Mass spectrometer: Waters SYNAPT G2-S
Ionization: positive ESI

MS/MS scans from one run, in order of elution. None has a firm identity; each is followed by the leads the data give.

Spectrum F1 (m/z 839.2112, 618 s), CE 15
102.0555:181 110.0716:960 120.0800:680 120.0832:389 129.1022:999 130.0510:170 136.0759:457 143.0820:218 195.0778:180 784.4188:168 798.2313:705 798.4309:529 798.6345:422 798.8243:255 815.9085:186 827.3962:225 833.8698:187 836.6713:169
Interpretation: Small ions: 143.0820 C6H11N2O2+, 136.0759 C8H10NO+, 102.0555 C4H8NO2+. Formula: undetermined. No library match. The spectrum may be mixed.

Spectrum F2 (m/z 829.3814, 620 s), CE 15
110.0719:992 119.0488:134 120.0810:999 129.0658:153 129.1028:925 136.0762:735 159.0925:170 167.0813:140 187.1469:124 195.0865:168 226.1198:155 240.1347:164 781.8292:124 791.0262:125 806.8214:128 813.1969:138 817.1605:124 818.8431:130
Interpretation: Small ions: 159.0925 C10H11N2+, 136.0762 C8H10NO+, 129.1028 C6H13N2O+, 129.0658 C5H9N2O2+, 120.0810 C8H10N+. Formula: undetermined. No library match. The spectrum may be mixed.

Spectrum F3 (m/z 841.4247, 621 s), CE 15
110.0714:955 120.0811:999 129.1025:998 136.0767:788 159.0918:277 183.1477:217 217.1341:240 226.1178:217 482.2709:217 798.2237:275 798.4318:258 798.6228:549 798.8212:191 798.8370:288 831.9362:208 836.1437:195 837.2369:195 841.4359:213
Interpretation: Small ions: 159.0918 C10H11N2+, 129.1025 C6H13N2O+, 120.0811 C8H10N+, 110.0714 C5H8N3+. Formula: undetermined. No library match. The spectrum may be mixed.

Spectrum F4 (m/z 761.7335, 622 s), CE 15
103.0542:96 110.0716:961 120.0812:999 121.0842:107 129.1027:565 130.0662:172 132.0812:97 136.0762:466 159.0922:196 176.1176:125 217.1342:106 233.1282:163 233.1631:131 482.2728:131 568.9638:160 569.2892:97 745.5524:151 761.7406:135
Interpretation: Small ions: 159.0922 C10H11N2+, 136.0762 C8H10NO+, 132.0812 C9H10N+, 129.1027 C6H13N2O+, 120.0812 C8H10N+, 103.0542 C8H7+. Formula: undetermined. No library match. The spectrum may be mixed.

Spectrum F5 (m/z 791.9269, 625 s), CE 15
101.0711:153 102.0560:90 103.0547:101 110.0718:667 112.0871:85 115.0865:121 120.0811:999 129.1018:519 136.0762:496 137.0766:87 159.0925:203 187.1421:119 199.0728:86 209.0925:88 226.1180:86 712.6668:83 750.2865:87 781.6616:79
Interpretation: Small ions: 136.0762 C8H10NO+, 120.0811 C8H10N+, 115.0865 C5H11N2O+, 112.0871 C5H10N3+, 103.0547 C8H7+, 101.0711 C4H9N2O+. Formula: undetermined. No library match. The spectrum may be mixed.

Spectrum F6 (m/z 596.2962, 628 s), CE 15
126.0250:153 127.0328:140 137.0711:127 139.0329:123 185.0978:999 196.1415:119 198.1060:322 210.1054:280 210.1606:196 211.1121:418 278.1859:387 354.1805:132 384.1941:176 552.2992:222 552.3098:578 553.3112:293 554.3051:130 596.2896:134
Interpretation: Precursor loses CO2 to 552.3098. Small ions: 137.0711 C7H9N2O+. Formula: undetermined. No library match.

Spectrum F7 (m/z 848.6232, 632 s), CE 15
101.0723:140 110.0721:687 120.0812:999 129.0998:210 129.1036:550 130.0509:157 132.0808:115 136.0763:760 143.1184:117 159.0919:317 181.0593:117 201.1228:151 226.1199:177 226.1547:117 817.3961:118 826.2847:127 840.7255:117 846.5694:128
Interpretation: Small ions: 159.0919 C10H11N2+, 143.1184 C7H15N2O+, 136.0763 C8H10NO+, 132.0808 C9H10N+, 120.0812 C8H10N+. Formula: undetermined. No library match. The spectrum may be mixed.

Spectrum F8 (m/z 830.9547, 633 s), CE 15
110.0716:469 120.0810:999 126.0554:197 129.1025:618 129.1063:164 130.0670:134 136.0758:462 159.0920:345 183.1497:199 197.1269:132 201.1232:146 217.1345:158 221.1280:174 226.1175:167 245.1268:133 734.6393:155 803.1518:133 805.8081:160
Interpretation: Small ions: 159.0920 C10H11N2+, 136.0758 C8H10NO+, 129.1025 C6H13N2O+, 126.0554 C6H8NO2+, 120.0810 C8H10N+. Formula: undetermined. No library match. The spectrum may be mixed.

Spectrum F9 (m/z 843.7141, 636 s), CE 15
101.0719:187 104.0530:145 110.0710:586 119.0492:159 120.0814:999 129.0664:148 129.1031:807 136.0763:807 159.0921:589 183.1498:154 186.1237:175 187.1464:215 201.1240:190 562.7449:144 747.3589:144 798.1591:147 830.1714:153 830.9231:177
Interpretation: Small ions: 159.0921 C10H11N2+, 136.0763 C8H10NO+, 129.1031 C6H13N2O+, 129.0664 C5H9N2O2+, 120.0814 C8H10N+, 110.0710 C5H8N3+. Formula: undetermined. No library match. The spectrum may be mixed.

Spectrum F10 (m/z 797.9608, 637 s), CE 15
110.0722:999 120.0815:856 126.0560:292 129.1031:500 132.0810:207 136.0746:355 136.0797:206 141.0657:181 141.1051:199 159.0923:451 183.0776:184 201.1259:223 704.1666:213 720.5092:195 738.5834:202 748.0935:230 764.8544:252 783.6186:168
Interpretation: Small ions: 159.0923 C10H11N2+, 141.0657 C6H9N2O2+, 132.0810 C9H10N+, 129.1031 C6H13N2O+, 120.0815 C8H10N+. Formula: undetermined. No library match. The spectrum may be mixed.

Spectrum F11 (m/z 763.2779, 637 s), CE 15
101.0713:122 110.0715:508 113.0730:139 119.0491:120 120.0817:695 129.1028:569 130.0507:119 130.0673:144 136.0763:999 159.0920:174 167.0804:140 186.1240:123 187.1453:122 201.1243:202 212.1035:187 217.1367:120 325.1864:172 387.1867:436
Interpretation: Small ions: 159.0920 C10H11N2+, 136.0763 C8H10NO+, 130.0507 C5H8NO3+, 129.1028 C6H13N2O+, 110.0715 C5H8N3+, 101.0713 C4H9N2O+. Formula: undetermined. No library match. The spectrum may be mixed.

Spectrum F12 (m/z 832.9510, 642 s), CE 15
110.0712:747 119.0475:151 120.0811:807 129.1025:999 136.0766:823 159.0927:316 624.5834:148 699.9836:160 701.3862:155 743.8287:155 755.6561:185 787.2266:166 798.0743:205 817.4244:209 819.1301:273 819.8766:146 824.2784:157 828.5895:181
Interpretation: Small ions: 136.0766 C8H10NO+, 129.1025 C6H13N2O+, 120.0811 C8H10N+, 110.0712 C5H8N3+. Formula: undetermined. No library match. The spectrum may be mixed.

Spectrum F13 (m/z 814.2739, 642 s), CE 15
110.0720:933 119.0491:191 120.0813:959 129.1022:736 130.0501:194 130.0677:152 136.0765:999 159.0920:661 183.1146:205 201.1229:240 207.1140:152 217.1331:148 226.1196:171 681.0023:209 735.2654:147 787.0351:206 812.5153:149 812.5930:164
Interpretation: Small ions: 159.0920 C10H11N2+, 136.0765 C8H10NO+, 130.0501 C5H8NO3+, 129.1022 C6H13N2O+, 120.0813 C8H10N+. Formula: undetermined. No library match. The spectrum may be mixed.

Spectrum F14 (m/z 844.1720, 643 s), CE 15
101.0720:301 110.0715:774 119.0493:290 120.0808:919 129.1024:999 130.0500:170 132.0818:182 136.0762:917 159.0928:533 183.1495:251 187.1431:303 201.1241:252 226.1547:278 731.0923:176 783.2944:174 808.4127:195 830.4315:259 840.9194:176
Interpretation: Small ions: 136.0762 C8H10NO+, 130.0500 C5H8NO3+, 129.1024 C6H13N2O+, 120.0808 C8H10N+. Formula: undetermined. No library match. The spectrum may be mixed.

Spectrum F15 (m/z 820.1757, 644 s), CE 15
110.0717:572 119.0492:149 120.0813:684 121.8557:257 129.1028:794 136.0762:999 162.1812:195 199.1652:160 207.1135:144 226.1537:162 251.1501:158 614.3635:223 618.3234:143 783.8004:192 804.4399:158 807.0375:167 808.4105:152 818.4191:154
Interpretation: Small ions: 136.0762 C8H10NO+, 129.1028 C6H13N2O+, 120.0813 C8H10N+. Formula: undetermined. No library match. The spectrum may be mixed.

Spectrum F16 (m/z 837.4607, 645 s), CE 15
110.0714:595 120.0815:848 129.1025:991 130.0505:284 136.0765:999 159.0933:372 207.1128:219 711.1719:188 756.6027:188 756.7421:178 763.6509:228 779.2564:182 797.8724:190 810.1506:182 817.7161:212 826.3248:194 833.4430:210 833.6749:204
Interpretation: Small ions: 136.0765 C8H10NO+, 130.0505 C5H8NO3+, 129.1025 C6H13N2O+, 120.0815 C8H10N+, 110.0714 C5H8N3+. Formula: undetermined. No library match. The spectrum may be mixed.

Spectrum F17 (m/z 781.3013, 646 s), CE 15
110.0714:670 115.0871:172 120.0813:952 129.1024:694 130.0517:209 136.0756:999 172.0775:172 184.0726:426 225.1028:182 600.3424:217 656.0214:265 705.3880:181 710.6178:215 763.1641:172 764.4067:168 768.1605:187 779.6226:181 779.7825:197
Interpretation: Small ions: 129.1024 C6H13N2O+, 120.0813 C8H10N+, 115.0871 C5H11N2O+, 110.0714 C5H8N3+. Formula: undetermined. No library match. The spectrum may be mixed.

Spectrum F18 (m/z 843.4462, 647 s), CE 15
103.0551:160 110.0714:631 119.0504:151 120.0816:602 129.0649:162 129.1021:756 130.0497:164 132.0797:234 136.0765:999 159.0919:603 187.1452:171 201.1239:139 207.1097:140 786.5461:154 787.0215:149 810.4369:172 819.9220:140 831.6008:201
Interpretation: Small ions: 159.0919 C10H11N2+, 136.0765 C8H10NO+, 130.0497 C5H8NO3+, 120.0816 C8H10N+, 110.0714 C5H8N3+, 103.0551 C8H7+. Formula: undetermined. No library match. The spectrum may be mixed.

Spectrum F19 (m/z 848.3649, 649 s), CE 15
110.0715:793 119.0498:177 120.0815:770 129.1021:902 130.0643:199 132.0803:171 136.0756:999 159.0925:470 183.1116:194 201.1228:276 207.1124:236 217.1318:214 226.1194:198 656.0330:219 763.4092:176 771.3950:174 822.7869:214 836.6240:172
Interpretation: Small ions: 132.0803 C9H10N+, 120.0815 C8H10N+. Formula: undetermined. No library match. The spectrum may be mixed.

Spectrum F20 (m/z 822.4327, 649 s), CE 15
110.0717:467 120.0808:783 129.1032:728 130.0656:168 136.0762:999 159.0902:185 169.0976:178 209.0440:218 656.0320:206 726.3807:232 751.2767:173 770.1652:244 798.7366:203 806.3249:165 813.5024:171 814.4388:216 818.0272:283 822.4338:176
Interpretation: Small ions: 169.0976 C8H13N2O2+, 136.0762 C8H10NO+, 130.0656 C9H8N+, 120.0808 C8H10N+. Formula: undetermined. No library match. The spectrum may be mixed.

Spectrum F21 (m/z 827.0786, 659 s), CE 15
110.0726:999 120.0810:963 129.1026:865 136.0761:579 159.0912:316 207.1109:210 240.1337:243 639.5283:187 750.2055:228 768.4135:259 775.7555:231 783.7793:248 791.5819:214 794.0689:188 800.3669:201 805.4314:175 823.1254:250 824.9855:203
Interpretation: Small ions: 159.0912 C10H11N2+, 136.0761 C8H10NO+, 129.1026 C6H13N2O+, 120.0810 C8H10N+. Formula: undetermined. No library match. The spectrum may be mixed.

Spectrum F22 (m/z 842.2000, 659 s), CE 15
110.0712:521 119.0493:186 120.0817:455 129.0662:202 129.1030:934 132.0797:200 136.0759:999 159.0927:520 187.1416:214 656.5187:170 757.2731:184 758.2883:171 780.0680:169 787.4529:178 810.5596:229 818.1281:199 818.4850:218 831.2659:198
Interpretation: Small ions: 136.0759 C8H10NO+, 129.1030 C6H13N2O+, 129.0662 C5H9N2O2+, 120.0817 C8H10N+, 110.0712 C5H8N3+. Formula: undetermined. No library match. The spectrum may be mixed.

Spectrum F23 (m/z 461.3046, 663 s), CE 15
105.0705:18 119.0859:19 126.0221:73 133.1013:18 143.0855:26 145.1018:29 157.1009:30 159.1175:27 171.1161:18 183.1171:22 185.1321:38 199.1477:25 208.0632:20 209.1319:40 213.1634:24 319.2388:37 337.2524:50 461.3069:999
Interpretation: Small ions: 159.1175 C12H15+, 157.1009 C12H13+, 145.1018 C11H13+, 143.0855 C11H11+, 133.1013 C10H13+, 119.0859 C9H11+, 105.0705 C8H9+. Formula: undetermined. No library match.

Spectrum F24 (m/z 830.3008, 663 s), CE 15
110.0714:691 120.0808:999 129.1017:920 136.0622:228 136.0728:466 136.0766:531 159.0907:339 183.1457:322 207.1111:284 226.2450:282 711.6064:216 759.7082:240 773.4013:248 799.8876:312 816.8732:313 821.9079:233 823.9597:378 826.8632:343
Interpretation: Small ions: 136.0766 C8H10NO+, 120.0808 C8H10N+, 110.0714 C5H8N3+. Formula: undetermined. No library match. The spectrum may be mixed.

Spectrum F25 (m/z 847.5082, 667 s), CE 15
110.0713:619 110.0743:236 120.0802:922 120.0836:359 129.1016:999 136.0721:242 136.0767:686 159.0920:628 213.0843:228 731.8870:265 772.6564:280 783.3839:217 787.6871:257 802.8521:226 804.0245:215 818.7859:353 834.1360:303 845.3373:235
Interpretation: Small ions: 159.0920 C10H11N2+, 120.0802 C8H10N+, 110.0713 C5H8N3+. Formula: undetermined. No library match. The spectrum may be mixed.
